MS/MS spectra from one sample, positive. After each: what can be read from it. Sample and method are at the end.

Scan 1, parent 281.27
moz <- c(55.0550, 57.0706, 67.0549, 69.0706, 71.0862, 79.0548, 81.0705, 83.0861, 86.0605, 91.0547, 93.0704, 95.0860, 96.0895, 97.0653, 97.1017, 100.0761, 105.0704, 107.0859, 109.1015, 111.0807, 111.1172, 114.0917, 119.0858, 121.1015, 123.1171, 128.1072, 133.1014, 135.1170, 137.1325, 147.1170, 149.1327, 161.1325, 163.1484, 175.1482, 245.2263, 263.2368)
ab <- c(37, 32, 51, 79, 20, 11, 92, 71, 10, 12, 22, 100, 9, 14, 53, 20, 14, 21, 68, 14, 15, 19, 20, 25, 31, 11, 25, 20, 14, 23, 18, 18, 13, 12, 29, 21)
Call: Low-mass fragments fit 81.0705 C6H9+, 79.0548 C6H7+. No confident formula. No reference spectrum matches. Elutes at 6.7 min.

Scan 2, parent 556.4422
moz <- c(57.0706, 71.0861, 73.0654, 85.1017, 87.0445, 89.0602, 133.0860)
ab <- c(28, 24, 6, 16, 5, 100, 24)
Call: Low-mass fragments fit 89.0602 C4H9O2+, 87.0445 C4H7O2+, 85.1017 C6H13+, 73.0654 C4H9O+, 71.0861 C5H11+. No confident formula. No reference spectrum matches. Elutes at 6.7 min.

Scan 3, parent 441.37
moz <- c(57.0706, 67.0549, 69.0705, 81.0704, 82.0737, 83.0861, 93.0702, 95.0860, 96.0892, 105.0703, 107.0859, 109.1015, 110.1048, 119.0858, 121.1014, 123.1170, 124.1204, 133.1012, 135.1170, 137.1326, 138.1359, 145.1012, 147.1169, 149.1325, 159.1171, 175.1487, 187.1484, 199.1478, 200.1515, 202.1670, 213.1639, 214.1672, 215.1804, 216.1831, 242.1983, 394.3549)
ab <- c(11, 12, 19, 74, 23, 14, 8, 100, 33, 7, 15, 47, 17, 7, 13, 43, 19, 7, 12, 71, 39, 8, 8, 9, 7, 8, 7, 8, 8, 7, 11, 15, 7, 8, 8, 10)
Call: Low-mass fragments fit 159.1171 C12H15+, 149.1325 C11H17+, 147.1169 C11H15+, 145.1012 C11H13+, 137.1326 C10H17+, 135.1170 C10H15+, 123.1170 C9H15+, 119.0858 C9H11+, 109.1015 C8H13+, 107.0859 C8H11+, 105.0703 C8H9+, 95.0860 C7H11+, 93.0702 C7H9+, 83.0861 C6H11+, 81.0704 C6H9+. No confident formula. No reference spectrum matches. Elutes at 6.8 min.

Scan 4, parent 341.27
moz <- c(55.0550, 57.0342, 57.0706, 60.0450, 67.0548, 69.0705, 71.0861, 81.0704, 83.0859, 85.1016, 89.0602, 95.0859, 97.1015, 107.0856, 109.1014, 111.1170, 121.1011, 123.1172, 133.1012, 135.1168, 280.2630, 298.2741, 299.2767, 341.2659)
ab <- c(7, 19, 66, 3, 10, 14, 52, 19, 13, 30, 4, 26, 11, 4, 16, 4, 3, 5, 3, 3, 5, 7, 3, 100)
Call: Low-mass fragments fit 123.1172 C9H15+, 111.1170 C8H15+, 109.1014 C8H13+, 107.0856 C8H11+, 97.1015 C7H13+, 95.0859 C7H11+, 89.0602 C4H9O2+, 85.1016 C6H13+, 83.0859 C6H11+, 81.0704 C6H9+, 71.0861 C5H11+, 69.0705 C5H9+, 67.0548 C5H7+. No confident formula. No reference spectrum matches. Elutes at 6.8 min.

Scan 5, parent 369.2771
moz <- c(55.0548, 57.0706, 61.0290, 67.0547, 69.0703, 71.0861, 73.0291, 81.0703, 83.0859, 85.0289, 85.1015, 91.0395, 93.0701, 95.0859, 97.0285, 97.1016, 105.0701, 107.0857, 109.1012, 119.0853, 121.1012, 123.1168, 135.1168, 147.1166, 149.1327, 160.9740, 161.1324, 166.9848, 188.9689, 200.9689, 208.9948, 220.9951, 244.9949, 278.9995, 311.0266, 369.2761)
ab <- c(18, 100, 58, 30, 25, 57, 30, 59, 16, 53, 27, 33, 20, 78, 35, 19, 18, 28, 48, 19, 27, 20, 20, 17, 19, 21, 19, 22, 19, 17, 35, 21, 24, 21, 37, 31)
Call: Low-mass fragments fit 161.1324 C12H17+, 149.1327 C11H17+, 147.1166 C11H15+, 135.1168 C10H15+, 123.1168 C9H15+, 119.0853 C9H11+, 109.1012 C8H13+, 107.0857 C8H11+, 105.0701 C8H9+, 97.1016 C7H13+, 97.0285 C5H5O2+, 95.0859 C7H11+, 93.0701 C7H9+, 91.0395 C3H7O3+, 85.1015 C6H13+, 85.0289 C4H5O2+, 83.0859 C6H11+, 81.0703 C6H9+, 71.0861 C5H11+, 69.0703 C5H9+, 67.0547 C5H7+, 61.0290 C2H5O2+, 55.0548 C4H7+. No confident formula. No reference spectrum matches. Elutes at 6.7 min.

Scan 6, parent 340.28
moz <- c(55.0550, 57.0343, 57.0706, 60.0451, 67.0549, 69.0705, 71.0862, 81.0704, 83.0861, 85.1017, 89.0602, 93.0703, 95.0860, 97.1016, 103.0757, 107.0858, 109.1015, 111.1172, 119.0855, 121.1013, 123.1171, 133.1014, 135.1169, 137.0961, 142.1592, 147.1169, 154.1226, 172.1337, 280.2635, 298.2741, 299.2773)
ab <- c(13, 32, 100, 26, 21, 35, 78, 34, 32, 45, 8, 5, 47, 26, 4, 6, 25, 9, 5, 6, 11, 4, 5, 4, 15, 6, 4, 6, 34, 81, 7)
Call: Low-mass fragments fit 142.1592 C9H20N+, 135.1169 C10H15+, 123.1171 C9H15+, 111.1172 C8H15+, 109.1015 C8H13+, 107.0858 C8H11+, 97.1016 C7H13+, 95.0860 C7H11+, 89.0602 C4H9O2+, 85.1017 C6H13+, 83.0861 C6H11+, 81.0704 C6H9+. No confident formula. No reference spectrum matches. Elutes at 6.7 min.

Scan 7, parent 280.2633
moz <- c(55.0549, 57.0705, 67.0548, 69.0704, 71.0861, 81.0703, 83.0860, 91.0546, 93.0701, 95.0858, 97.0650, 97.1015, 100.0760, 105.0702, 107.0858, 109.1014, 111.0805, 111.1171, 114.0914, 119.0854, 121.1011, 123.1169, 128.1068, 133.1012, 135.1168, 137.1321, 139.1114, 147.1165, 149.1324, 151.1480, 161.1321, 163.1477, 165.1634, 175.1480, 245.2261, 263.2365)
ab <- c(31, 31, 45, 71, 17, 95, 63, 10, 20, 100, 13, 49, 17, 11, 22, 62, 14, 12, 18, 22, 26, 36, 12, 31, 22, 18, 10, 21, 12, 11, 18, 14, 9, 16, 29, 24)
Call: Low-mass fragments fit 151.1480 C11H19+, 149.1324 C11H17+, 135.1168 C10H15+, 128.1068 C7H14NO+, 123.1169 C9H15+, 114.0914 C6H12NO+, 111.1171 C8H15+, 111.0805 C7H11O+, 109.1014 C8H13+, 107.0858 C8H11+, 100.0760 C5H10NO+, 97.1015 C7H13+, 97.0650 C6H9O+, 95.0858 C7H11+, 93.0701 C7H9+, 83.0860 C6H11+, 81.0703 C6H9+, 71.0861 C5H11+, 69.0704 C5H9+, 67.0548 C5H7+. No confident formula. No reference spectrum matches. Elutes at 6.8 min.

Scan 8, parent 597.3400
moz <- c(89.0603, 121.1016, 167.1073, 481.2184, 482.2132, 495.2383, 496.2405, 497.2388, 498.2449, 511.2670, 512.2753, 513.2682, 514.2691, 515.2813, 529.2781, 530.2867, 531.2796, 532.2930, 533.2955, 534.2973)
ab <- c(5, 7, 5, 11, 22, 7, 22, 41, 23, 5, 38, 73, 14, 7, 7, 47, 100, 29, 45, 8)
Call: Low-mass fragments fit 167.1073 C10H15O2+. No confident formula. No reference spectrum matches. Elutes at 6.8 min.

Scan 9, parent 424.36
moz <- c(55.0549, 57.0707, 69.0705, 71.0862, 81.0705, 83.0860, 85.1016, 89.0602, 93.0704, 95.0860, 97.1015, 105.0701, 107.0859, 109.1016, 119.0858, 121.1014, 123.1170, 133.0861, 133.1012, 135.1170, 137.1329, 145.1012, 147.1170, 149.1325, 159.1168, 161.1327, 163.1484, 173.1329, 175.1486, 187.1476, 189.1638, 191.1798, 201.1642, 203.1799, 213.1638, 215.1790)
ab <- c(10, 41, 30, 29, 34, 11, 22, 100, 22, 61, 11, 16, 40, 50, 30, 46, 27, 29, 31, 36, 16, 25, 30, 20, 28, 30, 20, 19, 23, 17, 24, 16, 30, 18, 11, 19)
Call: Low-mass fragments fit 173.1329 C13H17+, 163.1484 C12H19+, 161.1327 C12H17+, 159.1168 C12H15+, 149.1325 C11H17+, 147.1170 C11H15+, 145.1012 C11H13+, 137.1329 C10H17+, 135.1170 C10H15+, 123.1170 C9H15+, 119.0858 C9H11+, 109.1016 C8H13+, 107.0859 C8H11+, 105.0701 C8H9+, 97.1015 C7H13+, 95.0860 C7H11+, 93.0704 C7H9+, 89.0602 C4H9O2+, 85.1016 C6H13+, 83.0860 C6H11+, 81.0705 C6H9+, 69.0705 C5H9+. No confident formula. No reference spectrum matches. Elutes at 6.8 min.

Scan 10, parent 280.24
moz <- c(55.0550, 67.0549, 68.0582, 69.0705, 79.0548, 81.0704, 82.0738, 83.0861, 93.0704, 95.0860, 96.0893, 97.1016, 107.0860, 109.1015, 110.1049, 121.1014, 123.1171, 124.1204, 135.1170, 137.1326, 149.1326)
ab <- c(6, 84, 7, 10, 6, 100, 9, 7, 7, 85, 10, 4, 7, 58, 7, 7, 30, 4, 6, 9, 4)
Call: Low-mass fragments fit 137.1326 C10H17+, 135.1170 C10H15+, 123.1171 C9H15+, 109.1015 C8H13+, 107.0860 C8H11+, 95.0860 C7H11+, 93.0704 C7H9+, 83.0861 C6H11+, 81.0704 C6H9+, 79.0548 C6H7+. No confident formula. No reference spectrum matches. Elutes at 6.9 min.

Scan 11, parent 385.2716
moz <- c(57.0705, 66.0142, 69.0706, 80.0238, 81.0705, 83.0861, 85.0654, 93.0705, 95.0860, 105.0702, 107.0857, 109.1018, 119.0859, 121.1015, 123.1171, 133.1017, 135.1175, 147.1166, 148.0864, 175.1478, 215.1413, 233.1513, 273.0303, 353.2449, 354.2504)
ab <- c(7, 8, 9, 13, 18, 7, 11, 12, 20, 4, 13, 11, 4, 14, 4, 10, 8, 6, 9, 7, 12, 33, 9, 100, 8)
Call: Low-mass fragments fit 147.1166 C11H15+, 135.1175 C10H15+, 109.1018 C8H13+, 107.0857 C8H11+, 95.0860 C7H11+, 93.0705 C7H9+, 83.0861 C6H11+, 81.0705 C6H9+. No confident formula. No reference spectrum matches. Elutes at 6.8 min.

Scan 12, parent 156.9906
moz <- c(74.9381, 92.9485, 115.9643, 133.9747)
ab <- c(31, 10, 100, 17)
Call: Likely inorganic or metal-containing ion. Elutes at 6.7 min.

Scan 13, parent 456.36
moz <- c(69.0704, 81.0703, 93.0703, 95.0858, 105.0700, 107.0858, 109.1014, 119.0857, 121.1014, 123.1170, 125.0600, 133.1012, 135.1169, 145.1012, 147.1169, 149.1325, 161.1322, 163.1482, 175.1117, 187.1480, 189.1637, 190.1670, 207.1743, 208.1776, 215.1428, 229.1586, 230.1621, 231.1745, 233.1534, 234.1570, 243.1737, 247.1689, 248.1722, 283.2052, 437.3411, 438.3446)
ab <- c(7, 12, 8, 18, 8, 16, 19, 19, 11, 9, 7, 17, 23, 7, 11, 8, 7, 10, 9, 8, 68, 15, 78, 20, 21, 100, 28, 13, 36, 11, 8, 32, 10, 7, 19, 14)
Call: Low-mass fragments fit 163.1482 C12H19+, 161.1322 C12H17+, 149.1325 C11H17+, 147.1169 C11H15+, 145.1012 C11H13+, 135.1169 C10H15+, 125.0600 C7H9O2+, 123.1170 C9H15+, 119.0857 C9H11+, 109.1014 C8H13+, 107.0858 C8H11+, 105.0700 C8H9+, 95.0858 C7H11+, 93.0703 C7H9+, 81.0703 C6H9+, 69.0704 C5H9+. No confident formula. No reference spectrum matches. Elutes at 6.9 min.

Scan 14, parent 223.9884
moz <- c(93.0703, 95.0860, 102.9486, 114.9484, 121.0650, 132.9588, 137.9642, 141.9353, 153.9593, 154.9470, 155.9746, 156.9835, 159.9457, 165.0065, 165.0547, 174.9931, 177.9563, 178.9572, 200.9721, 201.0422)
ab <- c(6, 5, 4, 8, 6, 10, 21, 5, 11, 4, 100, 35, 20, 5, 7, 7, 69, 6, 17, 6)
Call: Likely inorganic or metal-containing ion. Elutes at 6.8 min.

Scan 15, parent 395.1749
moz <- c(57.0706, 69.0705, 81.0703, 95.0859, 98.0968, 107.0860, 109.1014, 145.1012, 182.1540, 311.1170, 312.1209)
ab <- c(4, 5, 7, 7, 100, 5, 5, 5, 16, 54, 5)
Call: Low-mass fragments fit 107.0860 C8H11+, 98.0968 C6H12N+, 95.0859 C7H11+, 81.0703 C6H9+. No confident formula. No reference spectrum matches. Elutes at 6.8 min.

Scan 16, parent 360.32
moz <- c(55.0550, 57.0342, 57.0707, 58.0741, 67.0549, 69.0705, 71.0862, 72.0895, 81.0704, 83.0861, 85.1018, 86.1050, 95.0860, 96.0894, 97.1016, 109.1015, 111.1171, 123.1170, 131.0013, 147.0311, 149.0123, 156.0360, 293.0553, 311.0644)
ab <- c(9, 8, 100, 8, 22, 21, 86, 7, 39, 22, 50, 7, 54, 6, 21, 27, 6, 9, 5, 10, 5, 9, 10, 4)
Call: A weak lead: MG 18:0, C21H42O4, [M+H]+. What was isolated is the M+1 isotope of that ion. Elutes at 6.7 min.

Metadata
Species: Euphorbiaceae
Acquired on: Q-Exactive Plus
Preparation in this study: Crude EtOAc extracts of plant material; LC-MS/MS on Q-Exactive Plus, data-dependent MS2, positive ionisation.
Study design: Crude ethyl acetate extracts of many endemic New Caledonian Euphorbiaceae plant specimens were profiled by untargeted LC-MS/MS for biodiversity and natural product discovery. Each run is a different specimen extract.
Extract: ethyl acetate
Material: plant crude extract
Setting: New Caledonia
Method: Q-Exactive Plus, ddMS2, positive mode
Project: New Caledonian Euphorbiaceae part2
